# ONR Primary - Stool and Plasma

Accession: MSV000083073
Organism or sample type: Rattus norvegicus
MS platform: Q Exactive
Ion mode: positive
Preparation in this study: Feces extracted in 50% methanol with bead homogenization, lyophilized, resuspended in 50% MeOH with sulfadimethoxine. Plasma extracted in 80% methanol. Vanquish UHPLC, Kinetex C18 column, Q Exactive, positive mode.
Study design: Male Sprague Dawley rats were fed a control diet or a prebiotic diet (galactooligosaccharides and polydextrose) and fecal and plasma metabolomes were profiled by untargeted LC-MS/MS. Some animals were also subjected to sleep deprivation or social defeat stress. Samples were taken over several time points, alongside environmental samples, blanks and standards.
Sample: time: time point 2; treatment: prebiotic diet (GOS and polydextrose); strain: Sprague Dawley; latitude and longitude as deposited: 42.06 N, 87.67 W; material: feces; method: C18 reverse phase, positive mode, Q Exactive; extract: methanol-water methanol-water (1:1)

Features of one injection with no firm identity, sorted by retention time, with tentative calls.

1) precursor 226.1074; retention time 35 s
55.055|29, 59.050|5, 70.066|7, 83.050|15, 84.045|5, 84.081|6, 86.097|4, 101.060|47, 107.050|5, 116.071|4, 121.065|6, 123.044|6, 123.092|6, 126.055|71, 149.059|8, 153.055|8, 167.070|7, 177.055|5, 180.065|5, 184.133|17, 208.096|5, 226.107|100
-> Likely formula C11H15NO4 ([M+H]+, ion C11H16NO4+). (p = 0.85).
Fragment ions: 55.055 C4H7+ (loss of C7H9NO4); 59.050 C3H7O+ (loss of C8H9NO3); 70.066 C4H8N+ (loss of C7H8O4); 83.050 C5H7O+ (loss of C6H9NO3); 84.045 C4H6NO+ (loss of C7H10O3); 84.081 C5H10N+ (loss of C6H6O4); 86.097 C5H12N+ (loss of C6H4O4); 101.060 C5H9O2+ (loss of C6H7NO2); 107.050 C7H7O+ (loss of C4H9NO3); 116.071 C5H10NO2+ (loss of C6H6O2); 121.065 C8H9O+ (loss of C3H7NO3); 123.044 C7H7O2+ (loss of C4H9NO2); 126.055 C6H8NO2+ (loss of C5H8O2); 149.059 C9H9O2+ (loss of C2H7NO2); 153.055 C8H9O3+ (loss of C3H7NO); 167.070 C9H11O3+ (loss of C2H5NO); 177.055 C10H9O3+ (loss of CH7NO); 180.065 C9H10NO3+ (loss of C2H6O); 208.096 C11H14NO3+ (loss of H2O); 226.107 C11H16NO4+ (precursor)
Ranked candidates for C11H15NO4 [M+H]+: 5-(3-hydroxy-2-methyl-4-oxo-1-pyridinyl)pentanoic acid, Cc1c(O)c(=O)ccn1CCCCC(=O)O, p=9%; Cc1cc(O)cc(=O)n1CCCCC(=O)O (in silico), p=5%; none of these, p=86%

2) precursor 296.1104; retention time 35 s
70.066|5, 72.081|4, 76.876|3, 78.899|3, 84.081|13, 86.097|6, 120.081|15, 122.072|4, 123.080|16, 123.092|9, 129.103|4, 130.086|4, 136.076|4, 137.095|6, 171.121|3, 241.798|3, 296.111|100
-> Ion formula probably C12H19NNaO6+. This ion alone may not settle the call. (p = 0.83).
Fragment ions: 70.066 C4H8N+; 72.081 C4H10N+; 84.081 C5H10N+; 86.097 C5H12N+; 120.081 C8H10N+ (loss of C4H9NaO6); 123.080 C8H11O+ (loss of C4H8NNaO5); 130.086 C6H12NO2+ (loss of C6H7NaO4); 136.076 C8H10NO+ (loss of C4H9NaO5); 137.095 C7H14NaO+ (loss of C5H5NO5); 296.111 C12H19NNaO6+ (precursor)

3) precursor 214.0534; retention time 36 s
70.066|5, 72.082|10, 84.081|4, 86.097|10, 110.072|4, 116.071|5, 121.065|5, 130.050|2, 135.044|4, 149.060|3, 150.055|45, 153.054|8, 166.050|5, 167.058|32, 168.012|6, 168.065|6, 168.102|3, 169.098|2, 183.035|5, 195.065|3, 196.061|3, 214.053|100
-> Precursor loses C2H6O to 168.012, CH4S to 166.050. Ranked ion formulas (unconfirmed): C9H12NO3S+ (score 0.81, explains 81%). The first would be C9H11NO3S as [M+H]+. Assuming C9H12NO3S+: peaks explained: 168.012 C7H6NO2S+, 166.050 C8H8NO3+, 153.054 C8H9O3+, 150.055 C8H8NO2+, 149.060 C9H9O2+, 135.044 C8H7O2+, 130.050 C5H8NO3+, 121.065 C8H9O+, 116.071 C5H10NO2+, 84.081 C5H10N+, 70.066 C4H8N+. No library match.

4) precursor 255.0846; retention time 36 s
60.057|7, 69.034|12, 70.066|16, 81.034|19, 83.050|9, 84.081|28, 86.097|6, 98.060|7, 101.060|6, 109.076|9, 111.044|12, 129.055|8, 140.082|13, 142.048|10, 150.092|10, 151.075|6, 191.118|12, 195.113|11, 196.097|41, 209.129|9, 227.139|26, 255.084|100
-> By mass alone: 150.092 C9H12NO+, 140.082 C6H10N3O+, 129.055 C6H9O3+, 111.044 C6H7O2+, 109.076 C6H9N2+, 101.060 C5H9O2+, 98.060 C5H8NO+, 84.081 C5H10N+, 83.050 C5H7O+, 69.034 C4H5O+. Possible markers: 84.081 (lysine or pipecolate immonium). No confident formula. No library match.

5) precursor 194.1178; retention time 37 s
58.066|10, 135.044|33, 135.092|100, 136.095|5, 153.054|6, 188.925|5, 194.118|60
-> Ion formula probably C11H16NO2+.

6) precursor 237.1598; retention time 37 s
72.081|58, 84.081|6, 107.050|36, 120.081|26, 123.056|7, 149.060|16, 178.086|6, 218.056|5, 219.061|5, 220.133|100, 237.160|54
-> Tentatively N-(4-aminobutyl)-3-(4-hydroxyphenyl)propanimidic acid, NCCCCNC(=O)CCc1ccc(O)cc1 (C13H20N2O2, [M+H]+). (p = 0.62).
Fragment ions: 72.081 C4H10N+ (loss of C9H11NO2); 84.081 C5H10N+ (loss of C8H11NO2); 107.050 C7H7O+ (loss of C6H14N2O); 120.081 C8H10N+ (loss of C5H11NO2); 123.056 C6H7N2O+ (loss of C7H14O); 149.060 C9H9O2+ (loss of C4H12N2); 178.086 C10H12NO2+ (loss of C3H9N); 220.133 C13H18NO2+ (loss of NH3); 237.160 C13H21N2O2+ (precursor)
Ranked candidates for C13H20N2O2 [M+H]+: N-(4-aminobutyl)-3-(4-hydroxyphenyl)propanimidic acid, NCCCCNC(=O)CCc1ccc(O)cc1, p=62%; N-(4-aminobutyl)-3-(2-hydroxyphenyl)propanamide, NCCCCNC(=O)CCc1ccccc1O, p=4%; none of these, p=34%

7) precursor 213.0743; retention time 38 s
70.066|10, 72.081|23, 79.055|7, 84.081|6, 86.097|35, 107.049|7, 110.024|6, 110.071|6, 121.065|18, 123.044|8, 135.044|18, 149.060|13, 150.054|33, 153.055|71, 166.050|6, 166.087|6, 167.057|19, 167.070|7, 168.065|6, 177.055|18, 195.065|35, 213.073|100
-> Precursor loses H2O to 195.065, 2 H2O to 177.055, CH2O2 to 167.070, C2H4O2 to 153.055. By mass alone: 153.055 C8H9O3+, 123.044 C7H7O2+, 121.065 C8H9O+, 110.071 C5H8N3+, 107.049 C7H7O+. No confident formula. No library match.

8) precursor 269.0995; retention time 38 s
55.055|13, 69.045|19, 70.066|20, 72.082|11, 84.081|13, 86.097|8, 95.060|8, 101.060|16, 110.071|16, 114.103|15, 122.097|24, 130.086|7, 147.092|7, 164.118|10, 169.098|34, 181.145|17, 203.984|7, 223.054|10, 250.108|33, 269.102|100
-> By mass alone: 147.092 C9H11N2+, 130.086 C6H12NO2+, 122.097 C8H12N+, 114.103 C5H12N3+, 110.071 C5H8N3+, 101.060 C5H9O2+, 95.060 C5H7N2+, 86.097 C5H12N+, 84.081 C5H10N+. Possible markers: 110.071 (histidine immonium), 86.097 (leucine or isoleucine immonium), 84.081 (lysine or pipecolate immonium). No confident formula. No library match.
